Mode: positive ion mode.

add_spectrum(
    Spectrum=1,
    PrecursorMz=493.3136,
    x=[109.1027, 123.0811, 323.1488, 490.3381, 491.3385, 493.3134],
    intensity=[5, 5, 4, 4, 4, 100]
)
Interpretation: Ion formula probably C26H46NaO7+. Another ion of the same compound would help confirm this. It comes off at 9.9 min.

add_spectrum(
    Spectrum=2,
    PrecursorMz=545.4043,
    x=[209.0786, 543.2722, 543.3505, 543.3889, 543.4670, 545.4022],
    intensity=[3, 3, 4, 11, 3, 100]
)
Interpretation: Ion formula probably C30H57O8+. It comes off at 10.0 min.

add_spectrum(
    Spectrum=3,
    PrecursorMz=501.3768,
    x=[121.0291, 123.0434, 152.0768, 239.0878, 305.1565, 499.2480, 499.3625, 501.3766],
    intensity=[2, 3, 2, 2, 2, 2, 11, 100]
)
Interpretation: Formula candidates: C32H53O2S+ (score 0.25, explains 76%). It comes off at 10.2 min.

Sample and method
MS platform: maXis
Run type: blank
Data set: Urine Storage Study 5.16.22
Keywords: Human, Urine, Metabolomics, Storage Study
